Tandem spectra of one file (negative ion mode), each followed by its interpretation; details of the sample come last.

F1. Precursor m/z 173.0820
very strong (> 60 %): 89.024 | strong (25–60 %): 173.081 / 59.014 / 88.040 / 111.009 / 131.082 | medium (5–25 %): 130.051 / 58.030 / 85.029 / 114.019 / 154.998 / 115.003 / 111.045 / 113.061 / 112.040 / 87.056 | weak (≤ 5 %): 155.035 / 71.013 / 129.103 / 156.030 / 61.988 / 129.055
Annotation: Best ion formula, uncertain: C8H13O4-. Confidence 0.88. The spectrum may be mixed. RT = 59 s Collision energy 30.
Peaks: m/z 59.014 C2H3O2- | m/z 71.013 C3H3O2- | m/z 85.029 C4H5O2- (loss of C4H8O2) | m/z 89.024 C3H5O3- (loss of C5H8O) | m/z 111.009 C5H3O3- (loss of C3H10O) | m/z 111.045 C6H7O2- (loss of C2H6O2) | m/z 113.061 C6H9O2- (loss of C2H4O2) | m/z 115.003 C4H3O4- (loss of C4H10) | m/z 173.081 C8H13O4- (precursor)

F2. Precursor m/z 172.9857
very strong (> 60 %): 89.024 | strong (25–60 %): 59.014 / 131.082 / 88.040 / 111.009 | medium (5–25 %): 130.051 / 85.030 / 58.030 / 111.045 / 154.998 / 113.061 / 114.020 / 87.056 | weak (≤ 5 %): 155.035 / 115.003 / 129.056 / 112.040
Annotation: No confident formula. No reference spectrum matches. The spectrum may be mixed. RT = 60 s Collision energy 30.

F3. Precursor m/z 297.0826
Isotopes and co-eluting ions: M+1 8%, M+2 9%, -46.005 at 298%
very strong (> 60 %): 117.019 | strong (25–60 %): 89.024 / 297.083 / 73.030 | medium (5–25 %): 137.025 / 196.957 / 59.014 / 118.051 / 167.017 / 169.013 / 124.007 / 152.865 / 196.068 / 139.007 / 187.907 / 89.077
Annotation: Best ion formula, uncertain: C10H17O10-. Confidence 0.79. RT = 58 s Collision energy 30.
Peaks: m/z 59.014 C2H3O2- | m/z 73.030 C3H5O2- | m/z 89.024 C3H5O3- | m/z 117.019 C4H5O4- | m/z 137.025 C7H5O3- | m/z 196.957 C3HO10- | m/z 297.083 C10H17O10- (precursor)

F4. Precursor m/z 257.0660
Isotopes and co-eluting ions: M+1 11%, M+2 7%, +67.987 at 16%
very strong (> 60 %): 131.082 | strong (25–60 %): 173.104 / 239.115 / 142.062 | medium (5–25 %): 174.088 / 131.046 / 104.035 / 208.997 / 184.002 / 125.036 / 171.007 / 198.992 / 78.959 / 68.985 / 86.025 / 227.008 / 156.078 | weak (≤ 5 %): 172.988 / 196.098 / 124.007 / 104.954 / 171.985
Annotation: No confident formula. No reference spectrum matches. RT = 46 s Collision energy 30.

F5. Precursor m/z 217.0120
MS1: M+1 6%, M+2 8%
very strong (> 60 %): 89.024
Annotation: Best ion formula, uncertain: C4H10O8P-. Another ion of the same compound would help confirm this. Confidence 0.85. RT = 54 s Collision energy 30.
Peaks: m/z 89.024 C3H5O3-

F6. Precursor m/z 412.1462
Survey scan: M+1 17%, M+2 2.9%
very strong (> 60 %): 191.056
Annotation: Likely formula C15H27NO12 ([M-H]-, ion C15H26NO12-). Class: Organooxygen compounds. A better scan would help confirm this. Confidence 0.72. RT = 50 s Collision energy 30.
Peaks: m/z 191.056 C7H11O6-

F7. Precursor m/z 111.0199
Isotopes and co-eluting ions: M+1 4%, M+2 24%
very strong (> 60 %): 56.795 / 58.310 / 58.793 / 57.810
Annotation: Composition C4H3N2O2-; not identified further. Possibly formed in the source. Much of the strong signal is not assigned to this ion. RT = 73 s Collision energy 30.

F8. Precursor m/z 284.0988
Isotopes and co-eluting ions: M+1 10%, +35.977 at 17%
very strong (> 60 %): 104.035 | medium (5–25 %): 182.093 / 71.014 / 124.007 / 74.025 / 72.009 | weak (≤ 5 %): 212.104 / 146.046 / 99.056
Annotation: Likely formula C9H19NO9 ([M-H]-, ion C9H18NO9-). Confidence 0.77. RT = 47 s Collision energy 30.
Candidates for C9H19NO9 [M-H]-, with the chance of each: O=C(O)C(CO)NC(O)C(O)C(O)C(O)C(O)CO (in silico): 0.15 | something else: 0.85
Peaks: m/z 71.014 C3H3O2- | m/z 72.009 C2H2NO2- | m/z 74.025 C2H4NO2- | m/z 104.035 C3H6NO3-

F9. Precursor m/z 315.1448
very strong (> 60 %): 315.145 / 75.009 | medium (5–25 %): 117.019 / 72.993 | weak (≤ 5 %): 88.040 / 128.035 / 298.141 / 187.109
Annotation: No confident formula. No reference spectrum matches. RT = 56 s Collision energy 30.

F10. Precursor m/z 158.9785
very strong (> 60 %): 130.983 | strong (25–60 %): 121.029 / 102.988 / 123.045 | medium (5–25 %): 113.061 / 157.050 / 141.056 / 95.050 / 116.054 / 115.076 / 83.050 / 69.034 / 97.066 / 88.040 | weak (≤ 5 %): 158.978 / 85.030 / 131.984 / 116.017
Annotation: Probably not a sample metabolite as such: magnesium adduct ion, MgC3H3O6-. A better scan would help confirm this. Confidence 0.84. The spectrum may be mixed. RT = 64 s Collision energy 30.

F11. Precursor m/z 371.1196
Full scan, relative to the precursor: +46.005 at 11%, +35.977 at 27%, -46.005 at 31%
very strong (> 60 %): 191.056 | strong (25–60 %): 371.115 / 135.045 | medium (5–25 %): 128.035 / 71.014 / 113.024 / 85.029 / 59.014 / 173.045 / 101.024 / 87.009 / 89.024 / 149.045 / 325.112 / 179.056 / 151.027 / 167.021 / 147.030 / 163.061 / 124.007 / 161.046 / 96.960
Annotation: Best ion formula, uncertain: C13H23O12-. Confidence 0.89. RT = 51 s Collision energy 30.
Peaks: m/z 59.014 C2H3O2- | m/z 71.014 C3H3O2- | m/z 85.029 C4H5O2- | m/z 87.009 C3H3O3- | m/z 89.024 C3H5O3- | m/z 101.024 C4H5O3- | m/z 113.024 C5H5O3- | m/z 135.045 C8H7O2- | m/z 147.030 C5H7O5- | m/z 149.045 C5H9O5- | m/z 161.046 C6H9O5- | m/z 163.061 C6H11O5- | m/z 173.045 C7H9O5- | m/z 179.056 C6H11O6- | m/z 191.056 C7H11O6- | m/z 371.115 C13H23O12- (precursor)

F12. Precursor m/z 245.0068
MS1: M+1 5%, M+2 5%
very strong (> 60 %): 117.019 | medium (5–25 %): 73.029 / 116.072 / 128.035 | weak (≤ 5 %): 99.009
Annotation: Tentative formulas, best first: C5H10O9P- (score 0.83, explains 60%). The first would be C5H11O9P as [M-H]-. Under C5H10O9P-: main product ions: 117.019 C4H5O4-, 73.029 C3H5O2-. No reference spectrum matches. RT = 56 s Collision energy 30.

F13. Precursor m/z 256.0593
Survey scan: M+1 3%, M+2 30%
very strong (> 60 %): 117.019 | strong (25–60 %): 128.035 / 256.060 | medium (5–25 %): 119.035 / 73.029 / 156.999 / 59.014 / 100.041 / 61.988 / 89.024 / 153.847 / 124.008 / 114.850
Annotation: Composition C8H15ClNO6-; not identified further. Class: Organooxygen compounds. A better scan would help confirm this. Confidence 0.96. RT = 60 s Collision energy 30.
Peaks: m/z 59.014 C2H3O2- | m/z 73.029 C3H5O2- | m/z 89.024 C3H5O3- | m/z 100.041 C4H6NO2- | m/z 117.019 C4H5O4- | m/z 119.035 C4H7O4- | m/z 128.035 C5H6NO3- | m/z 256.060 C8H15ClNO6- (precursor)

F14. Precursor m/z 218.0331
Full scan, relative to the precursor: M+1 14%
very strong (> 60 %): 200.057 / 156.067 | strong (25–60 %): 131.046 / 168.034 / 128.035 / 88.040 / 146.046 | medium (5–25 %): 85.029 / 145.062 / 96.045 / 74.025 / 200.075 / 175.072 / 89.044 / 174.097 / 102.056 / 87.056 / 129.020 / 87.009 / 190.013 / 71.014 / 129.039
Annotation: No confident formula. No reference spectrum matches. RT = 49 s Collision energy 30.

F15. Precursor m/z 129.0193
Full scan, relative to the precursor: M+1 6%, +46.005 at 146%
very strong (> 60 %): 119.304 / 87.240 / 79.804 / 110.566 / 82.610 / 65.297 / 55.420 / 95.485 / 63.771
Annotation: Best ion formula, uncertain: C5H5O4-. Possibly formed in the source. Much of the strong signal is not assigned to this ion. RT = 56 s Collision energy 30.

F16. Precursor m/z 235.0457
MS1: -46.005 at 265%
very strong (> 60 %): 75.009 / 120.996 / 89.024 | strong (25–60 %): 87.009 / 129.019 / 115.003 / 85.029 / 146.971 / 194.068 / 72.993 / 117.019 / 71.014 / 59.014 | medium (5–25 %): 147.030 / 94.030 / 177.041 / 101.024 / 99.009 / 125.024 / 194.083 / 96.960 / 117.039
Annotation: Best ion formula, uncertain: C8H11O8-. Confidence 0.82. RT = 55 s Collision energy 30.
Peaks: m/z 59.014 C2H3O2- | m/z 71.014 C3H3O2- | m/z 72.993 C2HO3- | m/z 75.009 C2H3O3- | m/z 85.029 C4H5O2- | m/z 87.009 C3H3O3- | m/z 89.024 C3H5O3- | m/z 99.009 C4H3O3- | m/z 101.024 C4H5O3- | m/z 115.003 C4H3O4- | m/z 117.019 C4H5O4- | m/z 125.024 C6H5O3- | m/z 129.019 C5H5O4- | m/z 147.030 C5H7O5- (loss of C3H4O3) | m/z 177.041 C6H9O6- (loss of C2H2O2)

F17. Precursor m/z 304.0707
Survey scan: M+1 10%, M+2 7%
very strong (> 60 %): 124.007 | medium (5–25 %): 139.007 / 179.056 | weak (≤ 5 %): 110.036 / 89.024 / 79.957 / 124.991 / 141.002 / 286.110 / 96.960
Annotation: Best ion formula, uncertain: C8H18NO9S-. Another ion of the same compound would help confirm this. Confidence 0.67. RT = 48 s Collision energy 30.
Peaks: m/z 89.024 C3H5O3- | m/z 124.007 C2H6NO3S- | m/z 124.991 C2H5O4S- | m/z 139.007 C3H7O4S- | m/z 179.056 C6H11O6-

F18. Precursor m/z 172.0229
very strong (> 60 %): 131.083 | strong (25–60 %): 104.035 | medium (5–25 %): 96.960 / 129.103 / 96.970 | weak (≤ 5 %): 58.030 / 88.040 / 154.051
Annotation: No confident formula. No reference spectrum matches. RT = 46 s Collision energy 30.

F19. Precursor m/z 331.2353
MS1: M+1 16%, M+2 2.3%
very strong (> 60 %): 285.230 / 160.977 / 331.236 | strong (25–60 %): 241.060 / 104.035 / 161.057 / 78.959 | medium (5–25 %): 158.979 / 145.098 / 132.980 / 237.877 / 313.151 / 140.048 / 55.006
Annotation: Neutral losses: CH2O2 to 285.230. No confident formula. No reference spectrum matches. RT = 45 s Collision energy 30.

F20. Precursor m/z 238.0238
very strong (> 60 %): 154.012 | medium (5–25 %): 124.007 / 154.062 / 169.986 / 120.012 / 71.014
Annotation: No confident formula. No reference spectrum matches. The spectrum may be mixed. RT = 46 s Collision energy 30.

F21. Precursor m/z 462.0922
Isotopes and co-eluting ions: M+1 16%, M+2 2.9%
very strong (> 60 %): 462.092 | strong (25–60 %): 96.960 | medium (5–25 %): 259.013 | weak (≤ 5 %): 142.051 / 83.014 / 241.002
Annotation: [M-H]- of C14H25NO14S; a weak lead is beta-Galp3S-(1->3-)-GalpNAc, CC(=O)NC1C(O)OC(CO)C(O)C1OC1OC(CO)C(O)C(OS(=O)(=O)O)C1O or something close to it. Class: Organooxygen compounds. Confidence 0.51. RT = 49 s Collision energy 30.
Candidates for C14H25NO14S [M-H]-, with the chance of each: beta-Galp3S-(1->3-)-GalpNAc, CC(=O)NC1C(O)OC(CO)C(O)C1OC1OC(CO)C(O)C(OS(=O)(=O)O)C1O: 0.37 | CC(=O)NC1C(OC2C(O)C(O)OC(CO)C2O)OC(CO)C(O)C1OS(=O)(=O)O: 0.04 | something else: 0.59
Peaks: m/z 83.014 C4H3O2- | m/z 96.960 HO4S- | m/z 142.051 C6H8NO3- | m/z 241.002 C6H9O8S- | m/z 259.013 C6H11O9S- | m/z 462.092 C14H24NO14S- (precursor)

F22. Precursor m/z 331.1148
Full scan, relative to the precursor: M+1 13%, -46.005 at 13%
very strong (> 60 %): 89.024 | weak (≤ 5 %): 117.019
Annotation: Best ion formula, uncertain: C13H19N2O8-. Confidence 0.58. RT = 55 s Collision energy 30.
Peaks: m/z 89.024 C3H5O3- | m/z 117.019 C4H5O4-

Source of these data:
Acquired on: Thermo Scientific Q Exactive Plus
